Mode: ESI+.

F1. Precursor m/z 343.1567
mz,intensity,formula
105.0336,100,C7H5O+
106.0380,6,
123.0812,3,
135.0443,28,C8H7O2+
136.0486,3,
163.0762,77,C10H11O2+
164.0776,5,
ID: Tentatively Di(propylene glycol) dibenzoate, CC(COCC(C)OC(=O)c1ccccc1)OC(=O)c1ccccc1 (C20H22O5, [M+H]+). Class: Benzene and substituted derivatives. Confidence 0.58. Retention 6.7 min.
Candidates for C20H22O5 [M+H]+, with the chance of each: Di(propylene glycol) dibenzoate, CC(COCC(C)OC(=O)c1ccccc1)OC(=O)c1ccccc1, p=58% | 2-(2-benzoyloxypropoxy)propyl benzoate, CC(COC(=O)c1ccccc1)OCC(C)OC(=O)c1ccccc1, p=11% | 3-(3-benzoyloxypropoxy)propyl benzoate, O=C(OCCCOCCCOC(=O)c1ccccc1)c1ccccc1, p=10% | 2-(1-benzoyloxypropan-2-yloxy)propyl benzoate, CC(COC(=O)c1ccccc1)OC(C)COC(=O)c1ccccc1, p=9% | something else, p=12%

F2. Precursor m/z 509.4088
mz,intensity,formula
85.1011,24,C6H13+
89.0596,73,
95.0868,11,C7H11+
119.0867,11,C9H11+
121.1026,10,C9H13+
123.0437,11,C7H7O2+
123.0809,13,
133.0867,100,
137.0571,11,
139.0745,13,C8H11O2+
177.1117,34,
193.0814,11,
197.0799,10,C10H13O4+
209.0793,20,
211.0945,10,C11H15O4+
221.1426,10,
237.1170,12,
251.1306,12,
267.1207,13,
321.2441,36,
507.2702,11,
507.3628,11,
ID: Ion C27H57O8+, likely [M+H]+ of C27H56O8; structure open. A better scan would help confirm this. Confidence 0.74. Retention 7.1 min.
Candidates for C27H56O8 [M+H]+, with the chance of each: CCCCCCCCCCCCCOCCOCCOCCOCCOCCOCCOCCO, p=9% | CC(C)CCCCCCCCCCOCCOCCOCCOCCOCCOCCOCCO, p=7% | something else, p=84%

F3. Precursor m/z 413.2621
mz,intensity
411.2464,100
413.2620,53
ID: Ion formula probably C24H38NaO4+. This ion alone may not settle the call. Much of the strong signal is not assigned to this ion. Retention 5.7 min.

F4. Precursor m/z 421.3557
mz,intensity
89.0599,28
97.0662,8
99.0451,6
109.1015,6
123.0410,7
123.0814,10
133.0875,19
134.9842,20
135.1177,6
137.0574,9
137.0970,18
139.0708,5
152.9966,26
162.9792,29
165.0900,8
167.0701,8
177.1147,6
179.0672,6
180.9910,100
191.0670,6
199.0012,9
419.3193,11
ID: Ion formula probably C23H49O6+. A better scan would help confirm this. Much of the strong signal is not assigned to this ion. Retention 7.2 min.

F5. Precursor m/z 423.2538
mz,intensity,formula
89.0601,4,
123.0421,4,
123.0813,5,
134.9850,18,C3H4O4P+
152.9955,45,C3H6O5P+
162.9800,41,C4H4O5P+
163.9831,4,
179.0686,4,
180.9910,100,C4H6O6P+
181.9951,4,
199.0007,12,
237.0538,5,C8H14O6P+
237.1136,3,
ID: Ion C20H40O7P+, likely [M+H]+ of C20H39O7P; structure open. A better scan would help confirm this. Confidence 0.78. Retention 7.3 min.
Candidates for C20H39O7P [M+H]+, with the chance of each: dibutyl 2-dibutoxyphosphorylbutanedioate, CCCCOC(=O)CC(C(=O)OCCCC)P(=O)(OCCCC)OCCCC, p=45% | something else, p=55%

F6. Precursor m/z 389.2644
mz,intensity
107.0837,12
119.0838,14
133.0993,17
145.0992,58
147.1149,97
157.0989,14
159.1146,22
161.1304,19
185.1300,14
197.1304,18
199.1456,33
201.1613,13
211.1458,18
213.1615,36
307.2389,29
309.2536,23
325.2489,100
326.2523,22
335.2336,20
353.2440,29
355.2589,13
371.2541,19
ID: Ion formula probably C24H37O4+. A better scan would help confirm this. Much of the strong signal is not assigned to this ion. Retention 5.8 min.

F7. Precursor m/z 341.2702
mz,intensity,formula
97.0655,3,C6H9O+
101.0613,4,C5H9O2+
105.0341,9,C7H5O+
107.0862,3,C8H11+
111.0808,3,C7H11O+
113.0585,3,C6H9O2+
119.0855,4,C9H11+
121.1017,4,C9H13+
123.0809,12,
123.1166,4,C9H15+
133.1049,4,
137.0972,4,C9H13O+
139.0751,3,C8H11O2+
145.1007,4,C11H13+
149.0970,3,C10H13O+
153.0544,3,C8H9O3+
159.1165,4,C12H15+
163.0754,5,C10H11O2+
193.1241,3,
209.0793,13,
323.2759,3,
341.2680,100,C20H37O4+ precursor
ID: Ion formula probably C20H37O4+. The call may need more than this one scan. Confidence 0.61. Retention 6.8 min.

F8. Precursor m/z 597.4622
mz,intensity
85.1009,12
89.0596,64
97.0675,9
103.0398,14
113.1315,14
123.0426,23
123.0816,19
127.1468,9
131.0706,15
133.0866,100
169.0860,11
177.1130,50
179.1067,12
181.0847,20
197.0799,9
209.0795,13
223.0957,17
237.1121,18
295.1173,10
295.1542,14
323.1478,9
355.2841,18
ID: Ranked ion formulas (unconfirmed): C31H65O10+ (95% of fragment height). Low-mass fragments fit 127.1468 C9H19+, 113.1315 C8H17+, 89.0596 C4H9O2+, 85.1009 C6H13+. Retention 7.1 min.

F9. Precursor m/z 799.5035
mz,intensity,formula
133.0846,4,
371.2542,4,
411.2464,100,C24H36NaO4+
412.2499,27,
413.2612,26,
414.2655,5,
ID: Ion formula probably C48H72NaO8+. Class: Steroids and steroid derivatives. Confidence 0.81. Retention 5.8 min.

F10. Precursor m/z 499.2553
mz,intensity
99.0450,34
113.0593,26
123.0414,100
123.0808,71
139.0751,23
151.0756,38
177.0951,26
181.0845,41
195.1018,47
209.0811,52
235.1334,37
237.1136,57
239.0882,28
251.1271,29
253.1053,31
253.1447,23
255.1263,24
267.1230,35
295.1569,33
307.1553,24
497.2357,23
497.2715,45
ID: Not annotated. Retention 7.5 min.

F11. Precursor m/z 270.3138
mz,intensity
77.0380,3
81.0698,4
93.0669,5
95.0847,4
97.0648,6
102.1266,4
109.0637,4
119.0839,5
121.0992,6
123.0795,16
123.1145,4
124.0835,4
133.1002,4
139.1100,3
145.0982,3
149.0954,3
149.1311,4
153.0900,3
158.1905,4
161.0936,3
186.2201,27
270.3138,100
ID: Ion formula probably C18H40N+. A better scan would help confirm this. Retention 6.2 min.

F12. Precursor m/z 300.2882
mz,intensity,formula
91.0536,2,C7H7+
95.0836,4,
97.0635,3,C6H9O+
101.0580,2,C5H9O2+
104.0695,23,C4H10NO2+
107.0856,2,C8H11+
109.0647,3,C7H9O+
109.0996,2,C8H13+
119.0863,4,C9H11+
121.0992,2,
123.0787,3,
135.0804,2,
137.0952,3,C9H13O+
139.1096,2,
145.1008,2,
147.0818,2,
159.1143,2,
179.1059,2,
180.1001,2,
252.2671,2,C17H34N+ (loss of CH4O2)
282.2760,2,
300.2880,100,C18H38NO2+ precursor
ID: Ion formula probably C18H38NO2+. Confidence 0.77. Retention 6.1 min.

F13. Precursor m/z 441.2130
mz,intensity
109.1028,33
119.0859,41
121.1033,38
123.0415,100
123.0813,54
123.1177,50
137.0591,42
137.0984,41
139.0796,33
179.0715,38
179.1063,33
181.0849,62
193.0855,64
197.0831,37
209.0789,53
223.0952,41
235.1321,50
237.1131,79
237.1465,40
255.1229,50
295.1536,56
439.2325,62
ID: Mass differences fit C6H10O4 to 295.1536. Low-mass fragments fit 123.1177 C9H15+, 119.0859 C9H11+, 109.1028 C8H13+. Retention 7.5 min.

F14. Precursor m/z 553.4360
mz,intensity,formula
85.1024,13,C6H13+
87.0436,13,C4H7O2+
89.0598,86,C4H9O2+
111.1173,12,C8H15+
123.0414,34,
123.0805,24,
133.0857,100,C6H13O3+
137.0966,12,C9H13O+
149.0995,12,
165.0517,13,
177.0929,13,C11H13O2+
177.1142,52,
179.0675,15,
179.1063,12,C11H15O2+
181.0867,21,C10H13O3+
209.0813,12,C11H13O4+
237.1113,16,C13H17O4+
251.1224,13,
253.1057,27,
253.1406,22,
295.1158,17,
321.2445,24,
ID: Ion C29H61O9+, likely [M+H]+ of C29H60O9; structure open. Class: Organooxygen compounds. A better scan would help confirm this. Confidence 0.80. Retention 7.1 min.
Candidates for C29H60O9 [M+H]+, with the chance of each: CCCCCCCCCCCCCOCCOCCOCCOCCOCCOCCOCCOCCO, p=20% | something else, p=80%

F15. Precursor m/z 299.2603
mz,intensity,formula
67.0546,18,C5H7+
71.0860,49,C5H11+
79.0542,24,C6H7+
81.0702,83,C6H9+
83.0859,19,C6H11+
91.0537,21,C7H7+
95.0858,69,C7H11+
97.1014,29,C7H13+
105.0707,21,C8H9+
107.0862,34,C8H11+
109.1013,47,C8H13+
119.0861,24,C9H11+
121.1031,15,
123.0809,13,
123.1172,60,C9H15+
133.1018,22,C10H13+
141.1276,100,C9H17O+
147.1171,24,C11H15+
161.1322,13,C12H17+
235.2430,13,C17H31+ (loss of CH2O2 + H2O)
245.2284,15,C18H29+ (loss of 3 H2O)
253.2539,16,C17H33O+ (loss of CH2O2)
ID: Tentatively 10-Oxooctadecanoic acid, CCCCCCCCC(=O)CCCCCCCCC(=O)O (C18H34O3, [M+H]+). Class: Fatty Acyls. Confidence 0.65. Retention 7.1 min.
Candidates for C18H34O3 [M+H]+, with the chance of each: 10-Oxooctadecanoic acid, CCCCCCCCC(=O)CCCCCCCCC(=O)O, p=65% | something else, p=35%

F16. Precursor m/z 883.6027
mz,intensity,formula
97.0668,1,
113.0604,1,C6H9O2+
123.0412,1,C5H8NaO2+
123.0805,1,
179.1092,1,
181.0865,1,C10H13O3+
183.1001,1,
195.1029,1,C11H15O3+
197.0798,1,
209.0802,1,
223.0962,1,
253.1418,1,
255.1214,1,
307.1557,1,C17H23O5+
311.1522,1,C16H23O6+
341.1542,1,
367.1727,1,
455.2331,1,
879.6531,1,
880.6528,1,
881.4685,1,
883.6039,100,C54H84NaO8+ precursor
ID: Ion formula probably C54H84NaO8+. This ion alone may not settle the call. Confidence 0.61. Retention 7.0 min.

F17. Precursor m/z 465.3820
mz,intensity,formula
71.0863,5,C5H11+
85.1013,4,C6H13+
89.0603,26,
97.0659,6,C6H9O+
119.0875,5,
123.0418,5,
123.0820,4,
133.0865,15,
137.0968,6,C9H13O+
149.0955,6,C10H13O+
159.1170,4,C12H15+
165.0915,100,C10H13O2+
166.0959,8,
177.1148,7,
179.0695,4,
193.0809,5,
195.1010,5,C11H15O3+
205.1255,5,
223.0956,9,
235.1337,5,
237.1090,9,
463.2765,5,
ID: Ion formula probably C25H53O7+. The call may need more than this one scan. Confidence 0.58. Retention 7.2 min.
Candidates for C25H52O7 [M+H]+, with the chance of each: CCCCCCCCCCCCCOCCOCCOCCOCCOCCOCCO, p=18% | CC(C)CCCCCCCCCCOCCOCCOCCOCCOCCOCCO, p=3% | something else, p=79%

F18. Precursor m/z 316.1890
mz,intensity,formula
81.0690,6,C6H9+
86.0955,5,C5H12N+
95.0852,5,C7H11+
105.0323,49,
106.0366,5,
107.0842,3,
109.0995,4,C8H13+
112.0744,9,C6H10NO+
123.1141,3,
135.0432,61,C8H7O2+
136.0465,4,
147.1152,3,
149.0586,100,
150.0625,15,
168.1374,4,C10H18NO+
187.0770,4,
194.1513,4,
213.0904,4,
316.1919,3,
ID: Ion formula probably C14H26N3O5+. The call may need more than this one scan. Confidence 0.76. Retention 6.1 min.
Candidates for C14H25N3O5 [M+H]+, with the chance of each: Ser-Ile-Pro, CCC(C)C(NC(=O)C(N)CO)C(=O)N1CCCC1C(=O)O, p=7% | Ser-Leu-Pro, CC(C)CC(NC(=O)C(N)CO)C(=O)N1CCCC1C(=O)O, p=5% | Leu-Ser-Pro, CC(C)CC(N)C(=O)NC(CO)C(=O)N1CCCC1C(=O)O, p=3% | something else, p=85%

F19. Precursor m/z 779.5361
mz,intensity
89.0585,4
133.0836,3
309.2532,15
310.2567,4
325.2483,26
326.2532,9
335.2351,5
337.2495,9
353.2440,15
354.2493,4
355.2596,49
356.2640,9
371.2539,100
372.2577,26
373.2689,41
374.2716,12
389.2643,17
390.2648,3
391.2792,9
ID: Ion formula probably C48H73O8+. What was isolated is the M+2 isotope of that ion. Retention 5.8 min.

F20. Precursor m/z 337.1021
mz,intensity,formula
105.0319,17,
106.0341,3,
109.1010,1,
119.0843,1,
121.1022,1,
123.0774,1,
125.0612,1,
149.0578,8,C7H10NaO2+
150.0634,2,
151.0637,1,
160.9899,4,
161.9918,1,
179.0000,6,
180.0033,1,
197.0091,5,
215.0209,3,
216.0210,1,
221.0426,1,
229.0449,1,C11H10NaO4+
249.0414,1,
327.0526,1,
337.1017,100,C18H18NaO5+ precursor
ID: Tentatively Diethylene glycol dibenzoate, O=C(OCCOCCOC(=O)c1ccccc1)c1ccccc1 (C18H18O5, [M+Na]+). This ion alone may not settle the call. Confidence 0.68. Retention 6.0 min.

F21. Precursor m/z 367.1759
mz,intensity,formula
99.0465,18,
109.1025,19,C8H13+
121.0626,27,
121.1024,20,C9H13+
123.0412,29,
123.0821,100,
123.1162,31,C9H15+
137.0584,21,C8H9O2+
137.0970,31,C9H13O+
153.0934,24,
165.0535,17,C9H9O3+
165.1286,20,C11H17O+
179.0663,18,
181.0811,16,
183.0637,24,C9H11O4+
193.0872,23,C11H13O3+
209.0783,43,
237.1107,50,C13H17O4+
295.1612,16,
307.1531,35,C17H23O5+ (loss of C2H4O2)
365.1435,24,
365.1950,18,
ID: Ion formula probably C19H27O7+. A better scan would help confirm this. Confidence 0.83. Retention 7.4 min.
Candidates for C19H28O8 [M+H-H2O]+, with the chance of each: Artesunate, CC1CCC2C(C)C(OC(=O)CCC(=O)O)OC3OC4(C)CCC1C32OO4, p=30% | something else, p=70%

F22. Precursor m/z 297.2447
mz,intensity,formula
69.0698,6,C5H9+
79.0544,9,C6H7+
81.0702,19,C6H9+
91.0544,9,C7H7+
93.0700,11,C7H9+
95.0865,35,C7H11+
105.0697,7,C8H9+
107.0851,11,C8H11+
109.1009,21,C8H13+
111.0804,8,C7H11O+
121.1016,13,C9H13+
123.0808,15,
127.0757,6,C7H11O2+
135.1171,12,C10H15+
137.0967,8,C9H13O+
169.1231,7,C10H17O2+
169.1598,32,C11H21O+
179.0712,6,
183.1391,100,C11H19O2+
184.1427,9,
237.1110,6,
251.2379,16,C17H31O+ (loss of CH2O2)
ID: Ion formula probably C18H33O3+. Confidence 0.80. Retention 6.9 min.

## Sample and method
Sample origin: Homo sapiens
Acquired on: maXis
Preparation in this study: Dry fecal swabs extracted with 90% ethanol, resuspended in 50% methanol; internal standards sulfonamides; C18 reverse-phase UHPLC, Bruker maXis Impact HD, positive ESI.
Method: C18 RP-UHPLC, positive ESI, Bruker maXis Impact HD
Material: feces (swab extract)
Extract: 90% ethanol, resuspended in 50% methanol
Study: feeding study
Accession: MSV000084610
